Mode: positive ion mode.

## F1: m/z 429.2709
'86.097': 8 C5H12N+
'98.097': 6 C6H12N+
'118.087': 10 C5H12NO2+
'126.091': 7 C7H12NO+
'140.107': 6 C8H14NO+
'144.102': 15 C7H14NO2+
'155.118': 15 C8H15N2O+
'173.129': 9 C8H17N2O2+
'175.108': 5 C7H15N2O3+
'183.149': 9 C10H19N2O+
'195.149': 5 C11H19N2O+
'197.165': 5 C11H21N2O+
'201.123': 11 C9H17N2O3+
'211.144': 4
'219.134': 49 C9H19N2O4+
'225.160': 24 C12H21N2O2+
'236.128': 4 C13H18NO3+
'239.175': 18 C13H23N2O2+
'253.155': 4 C13H21N2O3+
'271.165': 100 C13H23N2O4+
'275.139': 5
'285.181': 93 C14H25N2O4+
-> Ion formula probably C20H37N4O6+. A better scan would help confirm this. Confidence 0.72. It comes off at 4.7 min.

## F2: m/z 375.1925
'81.071': 1
'82.066': 2
'86.097': 2
'95.086': 1
'98.061': 4 C5H8NO+
'110.060': 24 C6H8NO+
'116.017': 1
'124.076': 2
'136.076': 1
'137.133': 2
'138.128': 1
'161.133': 2
'162.022': 4
'166.123': 100 C10H16NO+
'179.143': 2
'193.134': 1
'194.118': 19 C11H16NO2+
'216.102': 16 C13H14NO2+
'230.117': 2
'244.096': 2
'329.187': 1
'375.190': 5 C20H27N2O5+ precursor
-> C20H27N2O5+; most likely C20H26N2O5 as [M+H]+. No structure assigned. Confidence 0.88. It comes off at 4.7 min.

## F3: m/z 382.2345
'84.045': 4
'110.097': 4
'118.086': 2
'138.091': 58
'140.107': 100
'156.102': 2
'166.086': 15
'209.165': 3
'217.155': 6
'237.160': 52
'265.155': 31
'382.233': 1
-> Ranked ion formulas (unconfirmed): C19H32N3O5+ 0.81. The first would be C19H31N3O5 as [M+H]+. Assuming C19H32N3O5+: assigned ions: 265.155 C14H21N2O3+, 237.160 C13H21N2O2+, 217.155 C10H21N2O3+, 166.086 C9H12NO2+, 140.107 C8H14NO+, 138.091 C8H12NO+, 84.045 C4H6NO+. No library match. It comes off at 4.8 min.

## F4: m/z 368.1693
'86.097': 16 C5H12N+
'132.102': 3 C6H14NO2+
'138.092': 4 C8H12NO+
'140.107': 4 C8H14NO+
'152.107': 15 C9H14NO+
'155.118': 5
'181.134': 5
'181.170': 3
'209.128': 13
'209.164': 3
'223.145': 4
'224.165': 4 C13H22NO2+
'237.124': 7
'251.087': 6
'251.176': 4
'252.121': 11 C11H19NNaO4+
'255.084': 14 C10H16NaO6+
'269.100': 26 C11H18NaO6+
'322.212': 11
'350.158': 21 C16H25NNaO6+
'350.207': 6
'368.168': 100 C16H27NNaO7+ precursor
-> C16H27NNaO7+; most likely C16H27NO7 as [M+Na]+. No structure assigned. Class: Carboxylic acids and derivatives. This ion alone may not settle the call. Confidence 0.78. It comes off at 4.7 min.

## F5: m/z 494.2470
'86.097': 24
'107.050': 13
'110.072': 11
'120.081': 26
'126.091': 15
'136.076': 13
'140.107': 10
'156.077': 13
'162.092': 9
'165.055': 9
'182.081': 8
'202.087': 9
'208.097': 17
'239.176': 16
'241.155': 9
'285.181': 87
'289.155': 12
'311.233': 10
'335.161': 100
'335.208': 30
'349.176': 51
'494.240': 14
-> Fragments with one fitting formula: 156.077 C6H10N3O2+, 136.076 C8H10NO+, 120.081 C8H10N+, 107.050 C7H7O+, 86.097 C5H12N+. Often a marker: 120.081 (phenylalanine immonium), 86.097 (leucine or isoleucine immonium); isomers are possible. No confident formula. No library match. It comes off at 4.7 min.

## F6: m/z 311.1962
'86.061': 1
'86.097': 5 C5H12N+
'98.060': 12 C5H8NO+
'110.060': 7 C6H8NO+
'124.076': 1
'124.112': 1
'151.050': 3
'152.054': 3
'152.071': 3
'152.107': 100 C9H14NO+
'154.122': 1
'166.086': 2
'166.123': 60 C10H16NO+
'179.045': 3
'180.048': 3
'180.066': 2
'180.102': 23 C10H14NO2+
'194.118': 12 C11H16NO2+
'198.112': 2
'265.155': 2
'293.150': 2
'311.196': 9 C16H27N2O4+ precursor
-> C16H27N2O4+; most likely C16H26N2O4 as [M+H]+. No structure assigned. Confidence 0.81. It comes off at 4.8 min.

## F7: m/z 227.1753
'86.061': 14 C4H8NO+
'86.097': 100 C5H12N+
'98.060': 1
'98.097': 2
'114.055': 8 C5H8NO2+
'114.092': 12 C6H12NO+
'125.071': 1
'136.112': 2
'153.138': 5 C9H17N2+
'154.123': 2
'154.159': 11 C10H20N+
'181.132': 8
'182.154': 19 C11H20NO+
'199.144': 4
'199.181': 10 C11H23N2O+
'209.129': 3
'227.174': 39 C12H23N2O2+ precursor
-> C12H23N2O2+; most likely C12H22N2O2 as [M+H]+. No structure assigned. Confidence 0.76. It comes off at 4.7 min.
Candidates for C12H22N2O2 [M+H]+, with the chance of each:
  Cyclo(L-leucyl-leucyl), CC(C)CC1NC(=O)C(CC(C)C)NC1=O 0.42
  Cyclo-(Leu-Ile), CCC(C)C1N=C(O)C(CC(C)C)N=C1O 0.10
  cyclo(L-isoleucyl-isoleucyl), CCC(C)C1NC(=O)C(C(C)CC)NC1=O 0.06
  something else 0.42

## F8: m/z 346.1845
'86.097': 100 C5H12N+
'99.045': 9 C5H7O2+
'109.065': 3
'111.081': 3
'118.087': 13 C5H12NO2+
'123.081': 4
'132.102': 46 C6H14NO2+
'151.075': 60 C9H11O2+
'153.091': 4 C9H13O2+
'165.091': 20 C10H13O2+
'169.086': 6 C9H13O3+
'170.118': 4 C9H16NO2+
'179.070': 4 C10H11O3+
'184.133': 18 C10H18NO2+
'197.081': 6 C10H13O4+
'233.055': 3
'264.159': 22 C15H22NO3+
'282.168': 5
'300.179': 13
'310.165': 16 C16H24NO5+
'328.173': 6
'346.180': 10
-> C16H28NO7+; most likely C16H27NO7 as [M+H]+. No structure assigned. Confidence 0.86. It comes off at 4.7 min.

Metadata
Source: Alteromonas
Instrument: Q Exactive
Preparation in this study: Culture extracts, PPL solid-phase extraction, with or without acidification to pH 2; Q Exactive DDA-MS/MS, native ESI with or without post-column iron addition.
Extract: PPL SPE, not acidified
Genotype: wild type
Medium: iron-supplemented medium
Project: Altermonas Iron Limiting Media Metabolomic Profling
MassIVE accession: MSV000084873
